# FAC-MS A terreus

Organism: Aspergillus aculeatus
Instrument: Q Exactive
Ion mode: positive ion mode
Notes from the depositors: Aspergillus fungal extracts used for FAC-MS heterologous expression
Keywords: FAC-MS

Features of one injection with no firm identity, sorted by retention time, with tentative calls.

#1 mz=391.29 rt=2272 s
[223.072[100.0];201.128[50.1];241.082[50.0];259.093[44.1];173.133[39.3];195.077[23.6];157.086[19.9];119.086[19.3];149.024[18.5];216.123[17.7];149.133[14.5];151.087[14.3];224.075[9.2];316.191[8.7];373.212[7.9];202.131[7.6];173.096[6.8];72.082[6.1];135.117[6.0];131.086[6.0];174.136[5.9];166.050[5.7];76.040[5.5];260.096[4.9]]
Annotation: Small ions: 173.133 C13H17+, 131.086 C10H11+, 119.086 C9H11+, 76.040 C2H6NO2+, 72.082 C4H10N+.

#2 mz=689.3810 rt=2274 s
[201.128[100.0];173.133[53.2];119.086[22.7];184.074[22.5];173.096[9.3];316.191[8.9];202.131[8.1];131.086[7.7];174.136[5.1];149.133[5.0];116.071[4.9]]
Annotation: Small ions: 173.133 C13H17+, 131.086 C10H11+, 119.086 C9H11+.

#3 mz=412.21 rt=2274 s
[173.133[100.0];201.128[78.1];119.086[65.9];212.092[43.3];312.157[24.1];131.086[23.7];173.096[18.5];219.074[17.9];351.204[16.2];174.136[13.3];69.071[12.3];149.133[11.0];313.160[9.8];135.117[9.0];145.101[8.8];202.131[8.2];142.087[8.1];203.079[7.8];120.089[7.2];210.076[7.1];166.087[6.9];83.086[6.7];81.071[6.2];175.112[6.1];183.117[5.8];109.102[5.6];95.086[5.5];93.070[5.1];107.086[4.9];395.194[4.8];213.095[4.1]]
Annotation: Small ions: 173.133 C13H17+, 145.101 C11H13+, 131.086 C10H11+, 119.086 C9H11+, 109.102 C8H13+, 95.086 C7H11+, 93.070 C7H9+, 83.086 C6H11+, 81.071 C6H9+, 69.071 C5H9+.

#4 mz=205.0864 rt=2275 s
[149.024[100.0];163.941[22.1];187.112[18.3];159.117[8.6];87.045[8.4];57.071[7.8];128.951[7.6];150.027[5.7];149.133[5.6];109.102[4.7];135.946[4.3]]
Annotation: Small ions: 87.045 C4H7O2+, 57.071 C4H9+.

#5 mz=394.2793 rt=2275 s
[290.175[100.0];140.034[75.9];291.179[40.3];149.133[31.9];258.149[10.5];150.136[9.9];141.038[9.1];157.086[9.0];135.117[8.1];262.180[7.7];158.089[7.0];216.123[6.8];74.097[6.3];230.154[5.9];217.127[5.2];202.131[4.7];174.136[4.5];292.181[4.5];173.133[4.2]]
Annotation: Small ions: 140.034 C6H6NO3+, 74.097 C4H12N+.

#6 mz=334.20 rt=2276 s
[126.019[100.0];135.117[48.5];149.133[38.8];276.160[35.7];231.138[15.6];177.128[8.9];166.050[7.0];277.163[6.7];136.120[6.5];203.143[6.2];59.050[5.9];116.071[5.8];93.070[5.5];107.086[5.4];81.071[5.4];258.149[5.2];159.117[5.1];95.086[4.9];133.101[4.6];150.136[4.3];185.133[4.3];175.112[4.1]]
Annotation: Small ions: 159.117 C12H15+, 126.019 C5H4NO3+, 116.071 C5H10NO2+, 107.086 C8H11+, 93.070 C7H9+, 81.071 C6H9+, 59.050 C3H7O+.

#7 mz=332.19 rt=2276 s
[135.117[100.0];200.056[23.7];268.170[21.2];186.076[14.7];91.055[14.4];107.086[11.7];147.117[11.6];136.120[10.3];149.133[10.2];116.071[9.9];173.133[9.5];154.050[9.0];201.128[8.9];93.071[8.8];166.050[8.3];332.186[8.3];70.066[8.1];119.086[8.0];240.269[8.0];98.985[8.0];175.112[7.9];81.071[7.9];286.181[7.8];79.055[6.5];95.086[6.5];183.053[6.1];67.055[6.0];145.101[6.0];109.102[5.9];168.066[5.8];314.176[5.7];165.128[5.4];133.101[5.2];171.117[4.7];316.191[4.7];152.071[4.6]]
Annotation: Small ions: 173.133 C13H17+, 147.117 C11H15+, 145.101 C11H13+, 133.101 C10H13+, 119.086 C9H11+, 116.071 C5H10NO2+, 109.102 C8H13+, 107.086 C8H11+, 95.086 C7H11+, 93.071 C7H9+, 91.055 C7H7+, 81.071 C6H9+, 79.055 C6H7+, 70.066 C4H8N+, 67.055 C5H7+.

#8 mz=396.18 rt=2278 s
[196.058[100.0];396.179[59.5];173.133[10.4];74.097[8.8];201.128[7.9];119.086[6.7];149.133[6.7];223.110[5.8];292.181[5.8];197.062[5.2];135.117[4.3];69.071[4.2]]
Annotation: Small ions: 173.133 C13H17+, 119.086 C9H11+, 74.097 C4H12N+.

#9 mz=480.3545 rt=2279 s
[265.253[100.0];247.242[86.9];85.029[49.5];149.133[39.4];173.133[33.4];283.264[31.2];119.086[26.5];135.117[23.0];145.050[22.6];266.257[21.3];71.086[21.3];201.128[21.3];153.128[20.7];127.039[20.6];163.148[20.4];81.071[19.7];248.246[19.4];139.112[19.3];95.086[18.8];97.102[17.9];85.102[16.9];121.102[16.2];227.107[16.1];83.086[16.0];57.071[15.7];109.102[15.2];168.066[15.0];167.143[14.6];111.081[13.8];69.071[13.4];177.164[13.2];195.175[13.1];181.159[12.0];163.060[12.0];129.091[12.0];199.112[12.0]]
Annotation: Small ions: 173.133 C13H17+, 163.148 C12H19+, 129.091 C7H13O2+, 127.039 C6H7O3+, 121.102 C9H13+, 119.086 C9H11+, 111.081 C7H11O+, 109.102 C8H13+, 97.102 C7H13+, 95.086 C7H11+, 85.102 C6H13+, 85.029 C4H5O2+, 83.086 C6H11+, 81.071 C6H9+, 71.086 C5H11+, 69.071 C5H9+, 57.071 C4H9+.

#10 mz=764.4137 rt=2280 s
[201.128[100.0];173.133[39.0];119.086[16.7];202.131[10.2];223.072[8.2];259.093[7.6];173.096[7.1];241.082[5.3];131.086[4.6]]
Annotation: Small ions: 173.133 C13H17+, 119.086 C9H11+.

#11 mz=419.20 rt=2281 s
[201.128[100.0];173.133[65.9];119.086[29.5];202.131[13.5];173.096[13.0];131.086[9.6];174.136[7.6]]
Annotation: Small ions: 173.133 C13H17+, 131.086 C10H11+, 119.086 C9H11+.

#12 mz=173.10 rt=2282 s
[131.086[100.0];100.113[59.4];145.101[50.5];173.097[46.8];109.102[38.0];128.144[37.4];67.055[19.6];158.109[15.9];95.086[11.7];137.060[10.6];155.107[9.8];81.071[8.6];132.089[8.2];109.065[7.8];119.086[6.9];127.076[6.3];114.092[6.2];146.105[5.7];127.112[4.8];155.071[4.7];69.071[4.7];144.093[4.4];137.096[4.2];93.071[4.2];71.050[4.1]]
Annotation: Small ions: 109.102 C8H13+, 100.113 C6H14N+, 95.086 C7H11+, 81.071 C6H9+, 67.055 C5H7+.

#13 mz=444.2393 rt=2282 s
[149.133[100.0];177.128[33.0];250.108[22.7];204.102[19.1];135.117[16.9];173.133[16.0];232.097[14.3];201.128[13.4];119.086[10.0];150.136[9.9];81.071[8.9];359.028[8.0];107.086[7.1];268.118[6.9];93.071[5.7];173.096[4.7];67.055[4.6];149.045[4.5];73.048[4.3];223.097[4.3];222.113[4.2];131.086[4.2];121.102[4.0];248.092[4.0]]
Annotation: Small ions: 173.133 C13H17+, 119.086 C9H11+, 107.086 C8H11+, 93.071 C7H9+, 81.071 C6H9+.

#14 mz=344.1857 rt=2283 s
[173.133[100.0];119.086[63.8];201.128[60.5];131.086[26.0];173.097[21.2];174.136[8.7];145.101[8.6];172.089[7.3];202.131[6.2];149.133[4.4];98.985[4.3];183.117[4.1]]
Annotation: Small ions: 173.133 C13H17+, 145.101 C11H13+, 131.086 C10H11+, 119.086 C9H11+.

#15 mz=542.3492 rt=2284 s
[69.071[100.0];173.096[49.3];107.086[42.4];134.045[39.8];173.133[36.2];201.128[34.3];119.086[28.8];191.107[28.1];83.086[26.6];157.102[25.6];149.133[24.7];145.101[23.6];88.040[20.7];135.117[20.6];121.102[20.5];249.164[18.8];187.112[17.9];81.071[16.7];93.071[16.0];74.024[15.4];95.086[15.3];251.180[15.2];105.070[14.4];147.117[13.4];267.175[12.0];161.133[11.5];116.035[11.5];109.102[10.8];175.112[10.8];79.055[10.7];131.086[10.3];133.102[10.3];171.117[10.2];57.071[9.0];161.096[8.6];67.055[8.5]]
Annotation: Small ions: 173.133 C13H17+, 171.117 C13H15+, 161.133 C12H17+, 157.102 C12H13+, 147.117 C11H15+, 145.101 C11H13+, 133.102 C10H13+, 131.086 C10H11+, 121.102 C9H13+, 119.086 C9H11+, 116.035 C4H6NO3+, 109.102 C8H13+, 107.086 C8H11+, 105.070 C8H9+, 95.086 C7H11+, 93.071 C7H9+, 88.040 C3H6NO2+, 83.086 C6H11+, 81.071 C6H9+, 79.055 C6H7+, 74.024 C2H4NO2+, 69.071 C5H9+, 67.055 C5H7+, 57.071 C4H9+.
